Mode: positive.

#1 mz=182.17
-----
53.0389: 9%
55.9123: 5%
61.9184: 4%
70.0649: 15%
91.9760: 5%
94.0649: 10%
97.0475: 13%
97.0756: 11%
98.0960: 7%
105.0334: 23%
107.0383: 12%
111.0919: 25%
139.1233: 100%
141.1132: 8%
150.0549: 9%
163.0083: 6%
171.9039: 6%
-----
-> No annotation. RT = 5.8 min

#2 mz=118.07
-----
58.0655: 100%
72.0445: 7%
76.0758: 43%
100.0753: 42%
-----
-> Small ions: 58.0655 C3H8N+. RT = 5.7 min

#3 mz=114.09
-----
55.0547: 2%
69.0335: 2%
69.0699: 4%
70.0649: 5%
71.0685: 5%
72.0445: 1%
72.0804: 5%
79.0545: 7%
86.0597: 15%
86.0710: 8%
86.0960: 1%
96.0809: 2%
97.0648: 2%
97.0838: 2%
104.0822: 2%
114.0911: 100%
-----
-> Small ions: 97.0648 C6H9O+, 96.0809 C6H10N+, 86.0960 C5H12N+, 86.0710 C3H8N3+, 86.0597 C4H8NO+, 72.0804 C4H10N+, 72.0445 C3H6NO+, 70.0649 C4H8N+, 69.0699 C5H9+, 69.0335 C4H5O+, 55.0547 C4H7+. RT = 5.7 min

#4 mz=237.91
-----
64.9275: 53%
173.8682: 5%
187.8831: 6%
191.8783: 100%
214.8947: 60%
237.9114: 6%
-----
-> Reads as inorganic or metal-containing ion. (p = 0.80). RT = 5.7 min

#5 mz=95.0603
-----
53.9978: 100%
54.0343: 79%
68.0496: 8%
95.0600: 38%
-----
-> Small ions: 68.0496 C4H6N+, 54.0343 C3H4N+. RT = 5.8 min

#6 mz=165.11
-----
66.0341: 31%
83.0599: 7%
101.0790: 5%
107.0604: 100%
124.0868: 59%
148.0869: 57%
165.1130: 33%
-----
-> Small ions: 83.0599 C4H7N2+. RT = 5.8 min

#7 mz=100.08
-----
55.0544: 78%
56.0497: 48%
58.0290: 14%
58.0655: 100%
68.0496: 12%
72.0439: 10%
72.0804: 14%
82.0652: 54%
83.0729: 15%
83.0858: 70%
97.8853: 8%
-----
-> Unknown. RT = 5.8 min

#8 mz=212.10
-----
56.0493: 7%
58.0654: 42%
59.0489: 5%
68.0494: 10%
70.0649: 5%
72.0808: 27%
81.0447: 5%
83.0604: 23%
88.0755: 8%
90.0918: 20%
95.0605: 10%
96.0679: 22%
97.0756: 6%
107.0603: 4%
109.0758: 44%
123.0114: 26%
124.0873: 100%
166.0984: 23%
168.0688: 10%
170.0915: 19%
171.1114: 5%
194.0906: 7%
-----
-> Small ions: 97.0756 C5H9N2+, 90.0918 C4H12NO+, 88.0755 C4H10NO+, 83.0604 C4H7N2+, 72.0808 C4H10N+, 70.0649 C4H8N+, 68.0494 C4H6N+, 59.0489 C3H7O+, 58.0654 C3H8N+, 56.0493 C3H6N+. RT = 5.8 min

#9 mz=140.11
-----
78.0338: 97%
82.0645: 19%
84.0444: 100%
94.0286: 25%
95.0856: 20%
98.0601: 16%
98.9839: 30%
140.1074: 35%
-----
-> Unassigned. RT = 5.7 min

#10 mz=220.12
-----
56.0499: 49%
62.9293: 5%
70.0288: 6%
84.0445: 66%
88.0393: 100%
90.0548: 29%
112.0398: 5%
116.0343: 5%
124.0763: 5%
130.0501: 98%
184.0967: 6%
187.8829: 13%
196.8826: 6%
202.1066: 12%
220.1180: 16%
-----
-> Small ions: 130.0501 C5H8NO3+, 84.0445 C4H6NO+, 70.0288 C3H4NO+, 56.0499 C3H6N+. RT = 5.8 min

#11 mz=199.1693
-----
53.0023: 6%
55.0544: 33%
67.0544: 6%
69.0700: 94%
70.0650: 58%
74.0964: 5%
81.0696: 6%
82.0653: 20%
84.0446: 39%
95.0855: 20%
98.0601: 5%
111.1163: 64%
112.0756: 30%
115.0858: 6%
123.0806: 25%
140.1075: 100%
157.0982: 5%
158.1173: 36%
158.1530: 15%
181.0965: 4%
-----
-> Small ions: 140.1075 C8H14NO+, 111.1163 C8H15+, 95.0855 C7H11+, 81.0696 C6H9+, 69.0700 C5H9+, 67.0544 C5H7+, 55.0544 C4H7+. RT = 5.7 min

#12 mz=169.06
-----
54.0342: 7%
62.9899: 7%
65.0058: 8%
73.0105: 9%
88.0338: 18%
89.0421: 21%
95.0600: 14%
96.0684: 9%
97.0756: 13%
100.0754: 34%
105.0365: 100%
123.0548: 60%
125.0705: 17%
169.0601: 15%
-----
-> Small ions: 100.0754 C5H10NO+, 97.0756 C5H9N2+, 95.0600 C5H7N2+, 54.0342 C3H4N+. RT = 5.8 min

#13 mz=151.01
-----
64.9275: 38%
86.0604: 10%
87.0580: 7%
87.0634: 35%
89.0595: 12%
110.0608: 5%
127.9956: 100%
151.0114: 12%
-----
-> No confident match or formula. RT = 5.8 min

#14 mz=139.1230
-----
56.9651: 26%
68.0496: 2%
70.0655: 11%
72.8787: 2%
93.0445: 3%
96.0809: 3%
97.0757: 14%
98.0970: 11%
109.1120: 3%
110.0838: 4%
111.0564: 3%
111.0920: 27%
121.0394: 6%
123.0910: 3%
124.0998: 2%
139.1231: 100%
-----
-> Small ions: 111.0920 C6H11N2+, 98.0970 C6H12N+, 97.0757 C5H9N2+, 96.0809 C6H10N+, 70.0655 C4H8N+, 68.0496 C4H6N+. RT = 5.7 min

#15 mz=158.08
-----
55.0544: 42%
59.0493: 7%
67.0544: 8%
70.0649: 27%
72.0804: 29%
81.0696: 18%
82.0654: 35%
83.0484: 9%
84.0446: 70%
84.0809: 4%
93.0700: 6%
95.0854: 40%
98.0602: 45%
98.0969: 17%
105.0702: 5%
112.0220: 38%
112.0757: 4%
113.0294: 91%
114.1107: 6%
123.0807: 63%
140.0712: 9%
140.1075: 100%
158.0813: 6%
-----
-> Small ions: 140.0712 C7H10NO2+, 105.0702 C8H9+, 98.0969 C6H12N+, 98.0602 C5H8NO+, 95.0854 C7H11+, 93.0700 C7H9+, 84.0446 C4H6NO+, 82.0654 C5H8N+, 81.0696 C6H9+, 72.0804 C4H10N+, 70.0649 C4H8N+, 67.0544 C5H7+, 59.0493 C3H7O+, 55.0544 C4H7+. RT = 5.8 min

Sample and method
Source: Homo sapiens
MS platform: Q Exactive
Study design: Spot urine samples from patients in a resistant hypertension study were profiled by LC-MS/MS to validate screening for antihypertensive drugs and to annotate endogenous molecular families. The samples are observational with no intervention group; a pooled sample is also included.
Sample: clinical group: resistant hypertension patients; method: pHILIC, Q Exactive, positive mode MS/MS; extract: chloroform/methanol/water (1:3:1); material: urine; smoking: NonSmoker
Dataset: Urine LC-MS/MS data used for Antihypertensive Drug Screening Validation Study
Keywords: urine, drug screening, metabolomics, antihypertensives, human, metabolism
